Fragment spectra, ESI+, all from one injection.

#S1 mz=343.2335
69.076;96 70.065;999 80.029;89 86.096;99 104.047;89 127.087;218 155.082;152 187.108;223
Ion C16H31N4O4+, likely [M+H]+ of C16H30N4O4; structure open. Retention time: 5.6 min. Collision energy 50.
Assigned peaks: 187.108 C8H15N2O3+; 155.082 C7H11N2O2+; 127.087 C6H11N2O+; 86.096 C5H12N+; 70.065 C4H8N+

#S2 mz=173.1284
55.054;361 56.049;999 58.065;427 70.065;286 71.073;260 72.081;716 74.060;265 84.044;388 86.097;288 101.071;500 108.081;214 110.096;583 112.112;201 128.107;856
Ion C8H17N2O2+, likely [M+H]+ of C8H16N2O2; structure open. Retention time: 5.6 min. Collision energy 50.
Assigned peaks: 128.107 C7H14NO+; 112.112 C7H14N+; 110.096 C7H12N+; 108.081 C7H10N+; 101.071 C4H9N2O+; 86.097 C5H12N+; 84.044 C4H6NO+; 74.060 C3H8NO+; 72.081 C4H10N+; 70.065 C4H8N+; 58.065 C3H8N+; 56.049 C3H6N+; 55.054 C4H7+

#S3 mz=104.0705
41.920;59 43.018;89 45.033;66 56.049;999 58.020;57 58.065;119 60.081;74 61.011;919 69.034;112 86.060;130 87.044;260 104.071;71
Ion C4H10NO2+, likely [M+H]+ of C4H9NO2; structure open. Retention time: 5.6 min. Collision energy 50.
Candidates for C4H9NO2 [M+H]+, with the chance of each: (3-aminooxetan-3-yl)methanol, NC1(CO)COC1: 0.11; something else: 0.89
Assigned peaks: 104.071 precursor; 87.044 C4H7O2+; 86.060 C4H8NO+; 69.034 C4H5O+; 60.081 C3H10N+; 58.065 C3H8N+; 56.049 C3H6N+; 45.033 C2H5O+; 43.018 C2H3O+

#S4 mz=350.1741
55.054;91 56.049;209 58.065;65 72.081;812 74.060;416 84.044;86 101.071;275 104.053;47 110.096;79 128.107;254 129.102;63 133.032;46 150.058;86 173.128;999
[M+H]+ of C14H27N3O5S; a weak lead is Thr-Val-Met, CSCCC(NC(=O)C(NC(=O)C(N)C(C)O)C(C)C)C(=O)O or something close to it. Likely class: Carboxylic acids and derivatives. Retention time: 5.6 min. Collision energy 50.
Candidates for C14H27N3O5S [M+H]+, with the chance of each: Thr-Val-Met, CSCCC(NC(=O)C(NC(=O)C(N)C(C)O)C(C)C)C(=O)O: 0.68; Val-Thr-Met, CSCCC(NC(=O)C(NC(=O)C(N)C(C)C)C(C)O)C(=O)O: 0.05; something else: 0.27
Assigned peaks: 173.128 C8H17N2O2+; 150.058 C5H12NO2S+; 133.032 C5H9O2S+; 129.102 C6H13N2O+; 128.107 C7H14NO+; 110.096 C7H12N+; 104.053 C4H10NS+; 101.071 C4H9N2O+; 84.044 C4H6NO+; 74.060 C3H8NO+; 72.081 C4H10N+; 58.065 C3H8N+; 56.049 C3H6N+; 55.054 C4H7+

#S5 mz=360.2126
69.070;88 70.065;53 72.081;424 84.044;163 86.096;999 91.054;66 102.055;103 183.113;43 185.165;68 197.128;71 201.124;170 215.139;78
[M+H]+ of C16H29N3O6; a weak lead is Glu-Val-Leu, CC(C)CC(NC(=O)C(NC(=O)C(N)CCC(=O)O)C(C)C)C(=O)O or something close to it. Likely class: Polypeptides. Retention time: 5.7 min. Collision energy 50.
Candidates for C16H29N3O6 [M+H]+, with the chance of each: Glu-Val-Ile, CCC(C)C(NC(=O)C(NC(=O)C(N)CCC(=O)O)C(C)C)C(=O)O: 0.30; Glu-Val-Leu, CC(C)CC(NC(=O)C(NC(=O)C(N)CCC(=O)O)C(C)C)C(=O)O: 0.10; something else: 0.60
Assigned peaks: 215.139 C10H19N2O3+; 201.124 C9H17N2O3+; 197.128 C10H17N2O2+; 185.165 C10H21N2O+; 183.113 C9H15N2O2+; 102.055 C4H8NO2+; 91.054 C7H7+; 86.096 C5H12N+; 84.044 C4H6NO+; 72.081 C4H10N+; 70.065 C4H8N+; 69.070 C5H9+

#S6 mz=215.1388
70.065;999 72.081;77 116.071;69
[M+H]+ of C10H18N2O3; probably H-Pro-Val-OH, CC(C)C(NC(=O)C1CCCN1)C(=O)O or a near isomer. Likely class: Carboxylic acids and derivatives. Retention time: 5.6 min. Collision energy 50.
Candidates for C10H18N2O3 [M+H]+, with the chance of each: H-Pro-Val-OH, CC(C)C(NC(=O)C1CCCN1)C(=O)O: 0.78; something else: 0.22
Assigned peaks: 116.071 C5H10NO2+; 72.081 C4H10N+; 70.065 C4H8N+

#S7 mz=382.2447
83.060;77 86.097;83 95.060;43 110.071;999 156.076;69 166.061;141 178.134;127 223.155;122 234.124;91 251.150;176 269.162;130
[M+H]+ of C18H31N5O4; a weak lead is CCC(C)C(N)C(=O)NC(Cc1cnc[nH]1)C(=O)NC(CC(C)C)C(=O)O or something close to it. Likely class: Polypeptides. Retention time: 5.6 min. Collision energy 50.
Candidates for C18H31N5O4 [M+H]+, with the chance of each: CC(C)CC(N)C(=O)NC(Cc1cnc[nH]1)C(=O)NC(CC(C)C)C(=O)O: 0.15; CCC(C)C(NC(=O)C(Cc1cnc[nH]1)NC(=O)C(N)CC(C)C)C(=O)O: 0.09; CCC(C)C(N)C(=O)NC(Cc1cnc[nH]1)C(=O)NC(CC(C)C)C(=O)O: 0.05; CCC(C)C(N)C(=O)NC(Cc1cnc[nH]1)C(=O)NC(C(=O)O)C(C)CC: 0.04; something else: 0.67
Assigned peaks: 269.162 C14H23NO4+•; 251.150 C12H19N4O2+; 234.124 C12H16N3O2+; 223.155 C11H19N4O+; 178.134 C10H16N3+; 166.061 C7H8N3O2+; 156.076 C6H10N3O2+; 110.071 C5H8N3+; 95.060 C5H7N2+; 86.097 C5H12N+; 83.060 C4H7N2+

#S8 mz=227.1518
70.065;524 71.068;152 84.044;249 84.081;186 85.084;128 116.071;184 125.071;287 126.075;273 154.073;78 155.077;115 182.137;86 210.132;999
Fragments with one fitting formula: 125.071 C6H9N2O+, 116.071 C5H10NO2+, 84.081 C5H10N+, 84.044 C4H6NO+, 70.065 C4H8N+. Often a marker: 84.081 (lysine or pipecolate immonium), 84.044 (glutamate or glutamine fragment), 70.065 (proline immonium); isomers are possible. The spectrum may be mixed. Retention time: 5.6 min. Collision energy 50.

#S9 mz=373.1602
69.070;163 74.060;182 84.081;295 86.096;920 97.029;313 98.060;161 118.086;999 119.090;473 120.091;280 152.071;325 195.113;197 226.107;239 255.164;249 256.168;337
Fragments with one fitting formula: 118.086 C5H12NO2+, 98.060 C5H8NO+, 97.029 C5H5O2+, 86.096 C5H12N+, 84.081 C5H10N+, 74.060 C3H8NO+, 69.070 C5H9+. Often a marker: 86.096 (leucine or isoleucine immonium), 84.081 (lysine or pipecolate immonium); isomers are possible. Retention time: 5.7 min. Collision energy 50.

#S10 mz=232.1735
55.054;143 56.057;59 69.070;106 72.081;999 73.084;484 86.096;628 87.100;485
[M+H]+ of C11H22N2O3; a weak lead is ValylIsoleucine, CCC(C)C(NC(=O)C(N)C(C)C)C(=O)O or something close to it. Likely class: Carboxylic acids and derivatives. What was isolated is the M+1 isotope of that ion. Retention time: 5.7 min. Collision energy 50.

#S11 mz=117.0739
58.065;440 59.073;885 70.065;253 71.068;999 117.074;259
Composition C5H10NO2+; not identified further. Likely class: Carboxylic acids and derivatives. What was isolated is the M+1 isotope of that ion. Retention time: 5.6 min. Collision energy 50.

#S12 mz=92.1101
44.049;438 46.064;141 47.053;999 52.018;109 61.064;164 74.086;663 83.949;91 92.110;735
Mass differences fit C2H7N to 47.053. Retention time: 5.7 min. Collision energy 50.

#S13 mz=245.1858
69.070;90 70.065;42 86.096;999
[M+H]+ of C12H24N2O3; a weak lead is H-Leu-Ile-OH, CCC(C)C(NC(=O)C(N)CC(C)C)C(=O)O or something close to it. Likely class: Carboxylic acids and derivatives. Retention time: 5.7 min. Collision energy 50.
Assigned peaks: 86.096 C5H12N+; 70.065 C4H8N+; 69.070 C5H9+

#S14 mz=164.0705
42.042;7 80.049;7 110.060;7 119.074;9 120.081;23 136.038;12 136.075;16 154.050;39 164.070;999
Composition C9H10NO2+; not identified further. Likely class: Pyridines and derivatives. Retention time: 5.6 min. Collision energy 50.
Candidates for C9H9NO2 [M+H]+, with the chance of each: 2-cyclopropylpyridine-4-carboxylic acid, O=C(O)c1ccnc(C2CC2)c1: 0.19; something else: 0.81
Assigned peaks: 164.070 precursor; 136.075 C8H10NO+; 136.038 C7H6NO2+; 120.081 C8H10N+; 110.060 C6H8NO+; 80.049 C5H6N+

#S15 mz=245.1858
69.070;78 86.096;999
[M+H]+ of C12H24N2O3; a weak lead is H-Leu-Ile-OH, CCC(C)C(NC(=O)C(N)CC(C)C)C(=O)O or something close to it. Likely class: Carboxylic acids and derivatives. Retention time: 5.6 min. Collision energy 50.
Assigned peaks: 86.096 C5H12N+; 69.070 C5H9+

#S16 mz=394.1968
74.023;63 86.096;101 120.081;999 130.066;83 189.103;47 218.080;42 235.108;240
Ion C19H28N3O6+, likely [M+H]+ of C19H27N3O6; structure open. Retention time: 5.6 min. Collision energy 50.
Candidates for C19H27N3O6 [M+H]+, with the chance of each: Asp-Phe-Leu, CC(C)CC(NC(=O)C(Cc1ccccc1)NC(=O)C(N)CC(=O)O)C(=O)O: 0.30; Asp-Phe-Ile, CCC(C)C(NC(=O)C(Cc1ccccc1)NC(=O)C(N)CC(=O)O)C(=O)O: 0.18; something else: 0.52
Assigned peaks: 235.108 C12H15N2O3+; 218.080 C12H12NO3+; 130.066 C9H8N+; 120.081 C8H10N+; 86.096 C5H12N+; 74.023 C2H4NO2+

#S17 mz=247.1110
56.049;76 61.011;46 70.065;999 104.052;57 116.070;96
[M+H]+ of C10H18N2O3S; probably Methionylproline, CSCCC(N)C(=O)N1CCCC1C(=O)O or a near isomer. Likely class: Carboxylic acids and derivatives. Retention time: 5.6 min. Collision energy 50.
Candidates for C10H18N2O3S [M+H]+, with the chance of each: Methionylproline, CSCCC(N)C(=O)N1CCCC1C(=O)O: 0.73; Prolyl-Methionine, CSCCC(NC(=O)C1CCCN1)C(=O)O: 0.04; something else: 0.23
Assigned peaks: 116.070 C5H10NO2+; 104.052 C4H10NS+; 70.065 C4H8N+; 61.011 C2H5S+; 56.049 C3H6N+

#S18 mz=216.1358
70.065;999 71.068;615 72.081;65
Fragments with one fitting formula: 72.081 C4H10N+, 70.065 C4H8N+. Often a marker: 70.065 (proline immonium); isomers are possible. The spectrum may be mixed. Retention time: 5.7 min. Collision energy 50.

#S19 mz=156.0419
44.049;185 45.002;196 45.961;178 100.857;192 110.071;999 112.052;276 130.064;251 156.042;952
Composition C5H11KNO2+; not identified further. Another ion of the same compound would help confirm this. Much of the strong signal is not assigned to this ion. Retention time: 5.6 min. Collision energy 50.

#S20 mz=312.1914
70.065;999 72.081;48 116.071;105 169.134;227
[M+H]+ of C15H25N3O4; a weak lead is Pro-Val-Pro, CC(C)C(NC(=O)C1CCCN1)C(=O)N1CCCC1C(=O)O or something close to it. Likely class: Carboxylic acids and derivatives. Retention time: 5.7 min. Collision energy 50.
Candidates for C15H25N3O4 [M+H]+, with the chance of each: Pro-Val-Pro, CC(C)C(NC(=O)C1CCCN1)C(=O)N1CCCC1C(=O)O: 0.64; Val-pro-pro, CC(C)C(N)C(=O)N1CCCC1C(=O)N1CCCC1C(=O)O: 0.06; something else: 0.30
Assigned peaks: 169.134 C9H17N2O+; 116.071 C5H10NO2+; 72.081 C4H10N+; 70.065 C4H8N+

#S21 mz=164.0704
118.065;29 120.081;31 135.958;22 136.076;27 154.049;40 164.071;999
Ion C9H10NO2+, likely [M+H]+ of C9H9NO2; structure open. Retention time: 5.7 min. Collision energy 50.
Candidates for C9H9NO2 [M+H]+, with the chance of each: 6,7-dihydro-5H-indole-2-carboxylic acid, O=C(O)C1=CC2=CCCCC2=N1: 0.15; 3-phenyl-1,3-oxazolidin-2-one, O=C1OCCN1c1ccccc1: 0.04; 4-phenyl-1,3-oxazolidin-2-one, O=C1NC(c2ccccc2)CO1: 0.03; something else: 0.78
Assigned peaks: 164.071 precursor; 136.076 C8H10NO+; 120.081 C8H10N+; 118.065 C8H8N+

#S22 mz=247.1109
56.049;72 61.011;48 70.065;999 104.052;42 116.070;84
[M+H]+ of C10H18N2O3S; probably Methionylproline, CSCCC(N)C(=O)N1CCCC1C(=O)O or a near isomer. Likely class: Carboxylic acids and derivatives. Retention time: 5.7 min. Collision energy 50.
Candidates for C10H18N2O3S [M+H]+, with the chance of each: Methionylproline, CSCCC(N)C(=O)N1CCCC1C(=O)O: 0.73; Prolyl-Methionine, CSCCC(NC(=O)C1CCCN1)C(=O)O: 0.04; something else: 0.23
Assigned peaks: 116.070 C5H10NO2+; 104.052 C4H10NS+; 70.065 C4H8N+; 61.011 C2H5S+; 56.049 C3H6N+

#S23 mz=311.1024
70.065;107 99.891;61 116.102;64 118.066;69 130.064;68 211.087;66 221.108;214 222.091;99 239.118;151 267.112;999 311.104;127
Ion C17H15N2O4+, likely [M+H]+ of C17H14N2O4; structure open. Retention time: 5.6 min. Collision energy 50.
Assigned peaks: 311.104 precursor; 267.112 C16H15N2O2+; 239.118 C15H15N2O+; 222.091 C15H12NO+; 221.108 C15H13N2+; 211.087 C13H11N2O+; 130.064 C9H8N+; 118.066 C8H8N+; 70.065 C4H8N+

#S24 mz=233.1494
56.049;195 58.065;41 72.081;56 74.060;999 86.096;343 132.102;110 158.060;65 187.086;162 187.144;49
Ion C10H21N2O4+, likely [M+H]+ of C10H20N2O4; structure open. Likely class: Carboxylic acids and derivatives. Retention time: 5.7 min. Collision energy 50.
Candidates for C10H20N2O4 [M+H]+, with the chance of each: Threonylleucine, CC(C)CC(NC(=O)C(N)C(C)O)C(=O)O: 0.30; Thr-Ile, CCC(C)C(NC(=O)C(N)C(C)O)C(=O)O: 0.10; something else: 0.60
Assigned peaks: 187.144 C9H19N2O2+; 132.102 C6H14NO2+; 86.096 C5H12N+; 74.060 C3H8NO+; 72.081 C4H10N+; 58.065 C3H8N+; 56.049 C3H6N+

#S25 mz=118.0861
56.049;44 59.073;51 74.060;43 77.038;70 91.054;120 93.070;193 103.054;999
Composition C5H12NO2+; not identified further. Much of the strong signal is not assigned to this ion. Retention time: 5.6 min. Collision energy 50.

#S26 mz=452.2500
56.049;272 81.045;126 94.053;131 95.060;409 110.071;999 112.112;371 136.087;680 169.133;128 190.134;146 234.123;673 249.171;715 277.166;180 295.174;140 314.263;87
Tentative composition C21H34N5O6+. This scan alone may not settle the call. Retention time: 5.7 min. Collision energy 50.
Assigned peaks: 277.166 C14H21N4O2+; 249.171 C13H21N4O+; 234.123 C12H16N3O2+; 190.134 C11H16N3+; 169.133 C9H17N2O+; 136.087 C7H10N3+; 112.112 C7H14N+; 110.071 C5H8N3+; 95.060 C5H7N2+; 94.053 C5H6N2+•; 81.045 C4H5N2+; 56.049 C3H6N+

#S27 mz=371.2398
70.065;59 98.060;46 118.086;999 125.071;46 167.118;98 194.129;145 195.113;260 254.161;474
Candidate ion formulas, none certain: C16H31N6O4+ 0.60. If right, neutral C16H30N6O4, [M+H]+. Under C16H31N6O4+: fragments: 254.161 C11H20N5O2+, 195.113 C10H15N2O2+, 194.129 C10H16N3O+, 167.118 C9H15N2O+, 125.071 C6H9N2O+, 118.086 C5H12NO2+, 98.060 C5H8NO+, 70.065 C4H8N+. Retention time: 5.7 min. Collision energy 50.

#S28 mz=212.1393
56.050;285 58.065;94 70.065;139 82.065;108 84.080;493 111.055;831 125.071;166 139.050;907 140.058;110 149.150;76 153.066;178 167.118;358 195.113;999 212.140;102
Ion C10H18N3O2+, likely [M+H]+ of C10H17N3O2; structure open. Retention time: 5.7 min. Collision energy 50.
Assigned peaks: 212.140 precursor; 195.113 C10H15N2O2+; 167.118 C9H15N2O+; 153.066 C7H9N2O2+; 140.058 C6H8N2O2+•; 139.050 C6H7N2O2+; 125.071 C6H9N2O+; 111.055 C5H7N2O+; 84.080 C5H10N+; 82.065 C5H8N+; 70.065 C4H8N+; 58.065 C3H8N+; 56.050 C3H6N+

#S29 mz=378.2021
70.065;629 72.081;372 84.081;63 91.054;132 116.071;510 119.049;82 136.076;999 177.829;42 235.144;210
[M+H]+ of C19H27N3O5; a weak lead is Val-Tyr-Pro, CC(C)C(N)C(=O)NC(Cc1ccc(O)cc1)C(=O)N1CCCC1C(=O)O or something close to it. Likely class: Carboxylic acids and derivatives. Retention time: 5.6 min. Collision energy 50.
Candidates for C19H27N3O5 [M+H]+, with the chance of each: Val-Tyr-Pro, CC(C)C(N)C(=O)NC(Cc1ccc(O)cc1)C(=O)N1CCCC1C(=O)O: 0.51; Tyr-Val-Pro, CC(C)C(NC(=O)C(N)Cc1ccc(O)cc1)C(=O)N1CCCC1C(=O)O: 0.05; something else: 0.44
Assigned peaks: 235.144 C13H19N2O2+; 136.076 C8H10NO+; 119.049 C8H7O+; 116.071 C5H10NO2+; 91.054 C7H7+; 84.081 C5H10N+; 72.081 C4H10N+; 70.065 C4H8N+

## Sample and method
Species: Escherichia coli
MS platform: Thermo Orbitrap Exploris 240
Material: culture supernatant
Time: 0 h
Strain: clinical isolate
Dose: 4x MIC
Data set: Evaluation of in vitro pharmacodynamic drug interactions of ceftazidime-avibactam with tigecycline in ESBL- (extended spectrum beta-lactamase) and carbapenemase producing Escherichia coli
